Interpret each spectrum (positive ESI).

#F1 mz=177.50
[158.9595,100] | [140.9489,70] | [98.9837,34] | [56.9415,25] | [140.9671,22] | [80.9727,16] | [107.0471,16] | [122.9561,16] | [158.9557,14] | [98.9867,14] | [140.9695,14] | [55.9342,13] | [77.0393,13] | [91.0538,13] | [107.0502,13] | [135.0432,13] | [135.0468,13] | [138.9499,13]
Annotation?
Likely inorganic or metal-containing ion. A better scan would help confirm this. tR 163 s.

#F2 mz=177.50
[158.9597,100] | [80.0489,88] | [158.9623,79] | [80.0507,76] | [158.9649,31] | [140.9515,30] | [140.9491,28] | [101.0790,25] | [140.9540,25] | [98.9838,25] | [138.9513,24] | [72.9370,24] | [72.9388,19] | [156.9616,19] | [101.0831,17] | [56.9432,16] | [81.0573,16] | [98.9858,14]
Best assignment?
Likely inorganic or metal-containing ion. A better scan would help confirm this. tR 119 s.

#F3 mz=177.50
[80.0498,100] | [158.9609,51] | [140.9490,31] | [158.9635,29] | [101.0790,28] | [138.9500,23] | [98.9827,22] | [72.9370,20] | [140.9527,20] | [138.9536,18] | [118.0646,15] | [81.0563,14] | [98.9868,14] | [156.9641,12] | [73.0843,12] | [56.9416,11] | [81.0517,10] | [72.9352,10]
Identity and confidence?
Likely inorganic or metal-containing ion. A better scan would help confirm this. tR 117 s.

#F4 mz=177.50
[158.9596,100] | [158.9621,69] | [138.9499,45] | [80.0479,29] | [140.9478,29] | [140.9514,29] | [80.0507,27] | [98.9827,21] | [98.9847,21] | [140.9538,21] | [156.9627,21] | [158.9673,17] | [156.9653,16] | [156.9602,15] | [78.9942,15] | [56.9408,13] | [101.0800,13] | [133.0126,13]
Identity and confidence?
Likely inorganic or metal-containing ion. tR 125 s.

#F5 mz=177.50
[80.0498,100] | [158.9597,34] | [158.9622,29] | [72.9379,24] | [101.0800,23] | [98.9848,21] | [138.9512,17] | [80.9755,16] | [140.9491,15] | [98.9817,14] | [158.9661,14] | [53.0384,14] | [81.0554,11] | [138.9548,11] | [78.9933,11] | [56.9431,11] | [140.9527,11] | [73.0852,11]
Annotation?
Likely inorganic or metal-containing ion. A better scan would help confirm this. tR 117 s.

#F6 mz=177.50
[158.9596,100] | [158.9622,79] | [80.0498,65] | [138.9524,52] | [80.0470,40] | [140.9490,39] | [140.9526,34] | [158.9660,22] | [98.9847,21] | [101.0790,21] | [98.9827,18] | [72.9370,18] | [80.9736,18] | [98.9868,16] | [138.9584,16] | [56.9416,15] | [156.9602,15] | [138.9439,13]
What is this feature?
Likely inorganic or metal-containing ion. tR 120 s.

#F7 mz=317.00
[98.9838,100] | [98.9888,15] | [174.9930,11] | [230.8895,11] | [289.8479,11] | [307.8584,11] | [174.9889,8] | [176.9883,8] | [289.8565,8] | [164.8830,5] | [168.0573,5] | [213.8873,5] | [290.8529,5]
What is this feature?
Likely inorganic or metal-containing ion. tR 135 s.

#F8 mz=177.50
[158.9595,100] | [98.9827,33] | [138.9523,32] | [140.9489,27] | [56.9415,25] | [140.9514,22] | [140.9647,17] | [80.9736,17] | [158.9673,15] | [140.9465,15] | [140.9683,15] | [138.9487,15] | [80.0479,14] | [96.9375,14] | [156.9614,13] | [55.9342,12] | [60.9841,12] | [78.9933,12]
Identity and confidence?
Likely inorganic or metal-containing ion. A better scan would help confirm this. tR 146 s.

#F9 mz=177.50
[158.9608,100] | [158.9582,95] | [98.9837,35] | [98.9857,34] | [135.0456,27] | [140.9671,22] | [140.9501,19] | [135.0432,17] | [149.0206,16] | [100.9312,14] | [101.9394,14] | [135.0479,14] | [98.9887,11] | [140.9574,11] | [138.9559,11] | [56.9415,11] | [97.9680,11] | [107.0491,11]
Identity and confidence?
Likely inorganic or metal-containing ion. A better scan would help confirm this. tR 173 s.

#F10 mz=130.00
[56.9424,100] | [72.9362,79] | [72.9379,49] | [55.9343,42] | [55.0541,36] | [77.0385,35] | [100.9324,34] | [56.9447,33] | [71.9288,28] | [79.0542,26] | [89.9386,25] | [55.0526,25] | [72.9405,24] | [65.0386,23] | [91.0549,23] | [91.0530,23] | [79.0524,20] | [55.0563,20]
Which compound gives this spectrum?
Likely inorganic or metal-containing ion. A better scan would help confirm this. tR 128 s.

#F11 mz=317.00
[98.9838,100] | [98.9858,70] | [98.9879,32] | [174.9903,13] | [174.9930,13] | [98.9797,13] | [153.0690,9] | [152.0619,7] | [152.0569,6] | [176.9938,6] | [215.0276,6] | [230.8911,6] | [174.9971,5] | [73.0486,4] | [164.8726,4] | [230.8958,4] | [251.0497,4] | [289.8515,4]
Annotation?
Likely inorganic or metal-containing ion. tR 168 s.

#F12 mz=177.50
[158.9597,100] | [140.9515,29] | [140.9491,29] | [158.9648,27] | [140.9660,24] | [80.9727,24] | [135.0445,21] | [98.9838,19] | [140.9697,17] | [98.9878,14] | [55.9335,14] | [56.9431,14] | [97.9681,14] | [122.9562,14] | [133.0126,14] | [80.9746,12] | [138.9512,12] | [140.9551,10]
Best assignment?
Likely inorganic or metal-containing ion. A better scan would help confirm this. tR 171 s.

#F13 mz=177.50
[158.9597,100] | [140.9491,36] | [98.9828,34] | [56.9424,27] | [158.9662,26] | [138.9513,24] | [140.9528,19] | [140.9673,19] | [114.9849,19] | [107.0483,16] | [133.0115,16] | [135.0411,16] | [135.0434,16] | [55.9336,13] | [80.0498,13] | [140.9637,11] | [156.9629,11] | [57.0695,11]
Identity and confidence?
Likely inorganic or metal-containing ion. A better scan would help confirm this. tR 158 s.

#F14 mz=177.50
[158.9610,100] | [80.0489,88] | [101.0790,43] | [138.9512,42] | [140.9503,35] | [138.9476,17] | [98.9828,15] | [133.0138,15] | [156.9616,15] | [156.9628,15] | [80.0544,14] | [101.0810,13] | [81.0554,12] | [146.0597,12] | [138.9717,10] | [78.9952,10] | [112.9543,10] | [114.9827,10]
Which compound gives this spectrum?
Likely inorganic or metal-containing ion. A better scan would help confirm this. tR 118 s.

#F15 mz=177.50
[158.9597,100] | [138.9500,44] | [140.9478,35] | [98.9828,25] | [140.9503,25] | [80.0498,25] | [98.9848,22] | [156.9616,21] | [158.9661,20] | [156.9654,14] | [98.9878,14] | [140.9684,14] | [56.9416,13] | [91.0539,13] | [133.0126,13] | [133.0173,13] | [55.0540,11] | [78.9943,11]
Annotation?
Likely inorganic or metal-containing ion. A better scan would help confirm this. tR 132 s.

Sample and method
Run type: blank
Method: in-house method, reversed-phase LC-HRMS
Tags: Network
